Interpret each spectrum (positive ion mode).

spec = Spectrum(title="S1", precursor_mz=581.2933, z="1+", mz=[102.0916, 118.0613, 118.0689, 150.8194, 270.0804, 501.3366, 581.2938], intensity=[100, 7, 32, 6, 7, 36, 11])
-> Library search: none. No confident formula. Losses from the precursor: SO3 to 501.3366. By mass alone: 102.0916 C5H12NO+. RT = 2.5 min

spec = Spectrum(title="S2", precursor_mz=251.2121, z="1+", mz=[54.0163, 84.0810, 96.0808, 98.0968, 98.9937, 110.0967, 124.9998, 151.1231, 182.1546, 218.7682, 251.2117], intensity=[3, 100, 15, 7, 4, 6, 4, 6, 6, 4, 20], assignment=["", "C5H10N+", "C6H10N+", "C6H12N+", "", "C7H12N+", "", "C9H15N2+", "C11H20NO+ (C4H7N lost)", "", "precursor"])
-> Likely formula C15H26N2O ([M+H]+, ion C15H27N2O+). RT = 2.7 min

spec = Spectrum(title="S3", precursor_mz=137.0963, z="1+", mz=[56.9655, 57.0885, 67.0550, 81.0710, 91.0546, 94.0655, 95.0860, 96.9380, 109.0650, 109.1017, 110.0686, 111.9681, 112.0728, 114.9712, 122.0365, 137.0967], intensity=[5, 4, 7, 4, 7, 5, 6, 5, 100, 6, 5, 4, 5, 20, 7, 37], assignment=["", "", "C5H7+ (C4H6O lost)", "C6H9+ (C3H4O lost)", "C7H7+ (C2H6O lost)", "", "C7H11+ (C2H2O lost)", "", "C7H9O+ (C2H4 lost)", "C8H13+ (CO lost)", "", "", "", "", "", "precursor"])
-> Likely formula C9H12O ([M+H]+, ion C9H13O+). This scan alone may not settle the call. RT = 2.8 min.
Ranked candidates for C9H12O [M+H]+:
4-Methylphenetole, CCOc1ccc(C)cc1 (0.19)
1-Ethoxy-2-methylbenzene, CCOc1ccccc1C (0.05)
1-ethoxy-3-methylbenzene, CCOc1cccc(C)c1 (0.03)
other (0.73)

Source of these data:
Organism: Homo sapiens
MS platform: Q Exactive
This injection: time: waking; material: saliva; extract: 80% methanol
Project: SEED - Saliva Dataset
MassIVE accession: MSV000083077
